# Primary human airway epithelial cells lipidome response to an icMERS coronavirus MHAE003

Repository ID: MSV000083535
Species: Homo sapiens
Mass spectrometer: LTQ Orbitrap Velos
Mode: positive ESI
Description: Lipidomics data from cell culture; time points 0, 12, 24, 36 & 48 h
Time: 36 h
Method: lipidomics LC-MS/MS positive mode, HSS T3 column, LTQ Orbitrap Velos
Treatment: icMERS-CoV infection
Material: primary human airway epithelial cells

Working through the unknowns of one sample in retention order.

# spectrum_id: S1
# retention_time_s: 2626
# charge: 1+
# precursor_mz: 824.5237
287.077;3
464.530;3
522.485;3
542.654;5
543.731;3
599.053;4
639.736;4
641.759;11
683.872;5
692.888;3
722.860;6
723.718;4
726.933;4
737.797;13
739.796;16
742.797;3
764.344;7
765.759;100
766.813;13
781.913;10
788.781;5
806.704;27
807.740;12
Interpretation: Best ion formula, uncertain: C41H79NO13P+. Another ion of the same compound would help confirm this. Much of the strong signal is not assigned to this ion.

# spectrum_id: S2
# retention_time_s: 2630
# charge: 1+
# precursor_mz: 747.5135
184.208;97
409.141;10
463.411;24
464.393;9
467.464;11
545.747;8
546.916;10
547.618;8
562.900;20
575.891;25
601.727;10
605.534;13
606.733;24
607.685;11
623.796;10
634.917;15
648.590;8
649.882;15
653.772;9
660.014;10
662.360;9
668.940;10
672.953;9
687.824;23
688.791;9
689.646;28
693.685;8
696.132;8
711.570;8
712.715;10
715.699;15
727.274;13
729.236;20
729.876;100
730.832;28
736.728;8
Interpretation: Best ion formula, uncertain: C40H76O10P+. Another ion of the same compound would help confirm this.

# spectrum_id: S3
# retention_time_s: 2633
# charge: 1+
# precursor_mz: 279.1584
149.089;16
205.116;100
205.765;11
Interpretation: Best ion formula, uncertain: C16H23O4+. A better scan would help confirm this. Much of the strong signal is not assigned to this ion.

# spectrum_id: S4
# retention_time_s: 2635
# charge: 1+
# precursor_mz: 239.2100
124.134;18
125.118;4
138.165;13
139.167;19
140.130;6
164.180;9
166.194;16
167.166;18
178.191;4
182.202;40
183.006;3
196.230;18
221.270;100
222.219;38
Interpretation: Composition C14H27N2O+; not identified further. A better scan would help confirm this. Much of the strong signal is not assigned to this ion.

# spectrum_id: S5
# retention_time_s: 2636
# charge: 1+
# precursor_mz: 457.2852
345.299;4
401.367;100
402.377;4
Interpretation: Best ion formula, uncertain: C28H42O3P+. A better scan would help confirm this. Much of the strong signal is not assigned to this ion.

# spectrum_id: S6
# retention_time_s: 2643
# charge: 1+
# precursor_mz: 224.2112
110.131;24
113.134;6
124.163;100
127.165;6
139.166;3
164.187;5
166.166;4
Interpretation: Composition C13H26N3+; not identified further. A better scan would help confirm this. Much of the strong signal is not assigned to this ion.

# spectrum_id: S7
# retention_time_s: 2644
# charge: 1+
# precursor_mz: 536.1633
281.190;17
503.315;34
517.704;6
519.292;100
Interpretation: Likely siloxane background ion. A better scan would help confirm this.

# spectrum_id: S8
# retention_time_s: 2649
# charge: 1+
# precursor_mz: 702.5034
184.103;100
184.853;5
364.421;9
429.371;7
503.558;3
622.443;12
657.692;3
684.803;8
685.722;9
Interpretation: Composition C38H73NO8P+; not identified further. A better scan would help confirm this. Much of the strong signal is not assigned to this ion.

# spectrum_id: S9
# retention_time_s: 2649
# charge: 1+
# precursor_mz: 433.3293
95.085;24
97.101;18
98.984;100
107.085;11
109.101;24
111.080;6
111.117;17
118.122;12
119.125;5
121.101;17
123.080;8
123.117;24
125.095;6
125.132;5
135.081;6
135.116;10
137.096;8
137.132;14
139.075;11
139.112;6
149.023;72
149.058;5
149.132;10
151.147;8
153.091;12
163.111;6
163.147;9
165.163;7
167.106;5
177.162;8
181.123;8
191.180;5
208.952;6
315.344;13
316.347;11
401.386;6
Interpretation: Best ion formula, uncertain: C27H45O4+.

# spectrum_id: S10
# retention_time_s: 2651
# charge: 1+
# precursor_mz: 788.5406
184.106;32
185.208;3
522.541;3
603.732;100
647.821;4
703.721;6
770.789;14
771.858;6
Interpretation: Best ion formula, uncertain: C42H79NO10P+. Much of the strong signal is not assigned to this ion.

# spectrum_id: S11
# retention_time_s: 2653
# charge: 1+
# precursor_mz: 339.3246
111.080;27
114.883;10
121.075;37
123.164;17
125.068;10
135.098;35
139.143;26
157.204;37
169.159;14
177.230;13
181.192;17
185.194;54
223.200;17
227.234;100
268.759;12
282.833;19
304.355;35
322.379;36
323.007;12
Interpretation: Composition C22H43O2+; not identified further. A better scan would help confirm this. Much of the strong signal is not assigned to this ion.

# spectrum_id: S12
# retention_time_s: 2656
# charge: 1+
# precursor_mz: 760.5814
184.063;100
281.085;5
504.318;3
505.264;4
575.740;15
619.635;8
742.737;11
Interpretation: Best ion formula, uncertain: C42H83NO8P+. A better scan would help confirm this.

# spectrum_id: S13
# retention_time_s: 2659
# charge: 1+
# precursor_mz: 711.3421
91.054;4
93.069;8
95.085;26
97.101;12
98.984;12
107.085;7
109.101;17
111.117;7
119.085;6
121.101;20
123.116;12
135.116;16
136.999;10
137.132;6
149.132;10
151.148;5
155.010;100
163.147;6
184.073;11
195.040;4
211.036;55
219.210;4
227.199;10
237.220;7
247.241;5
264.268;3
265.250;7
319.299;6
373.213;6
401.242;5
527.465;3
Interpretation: By mass alone: 121.101 C9H13+, 109.101 C8H13+, 95.085 C7H11+.

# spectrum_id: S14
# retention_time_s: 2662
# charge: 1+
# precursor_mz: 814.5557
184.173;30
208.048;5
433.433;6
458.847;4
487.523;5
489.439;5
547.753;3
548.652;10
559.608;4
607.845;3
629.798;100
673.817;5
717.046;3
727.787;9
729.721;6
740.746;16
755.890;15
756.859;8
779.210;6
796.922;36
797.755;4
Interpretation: Best ion formula, uncertain: C44H81NO10P+. Much of the strong signal is not assigned to this ion.

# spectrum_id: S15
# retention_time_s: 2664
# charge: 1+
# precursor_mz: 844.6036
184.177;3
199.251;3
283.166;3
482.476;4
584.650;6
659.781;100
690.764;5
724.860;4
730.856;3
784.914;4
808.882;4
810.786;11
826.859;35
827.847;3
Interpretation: Best ion formula, uncertain: C46H87NO10P+. A better scan would help confirm this. Much of the strong signal is not assigned to this ion.

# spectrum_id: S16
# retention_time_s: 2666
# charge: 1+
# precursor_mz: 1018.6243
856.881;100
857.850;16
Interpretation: Best ion formula, uncertain: C50H93NNaO18+. A better scan would help confirm this.
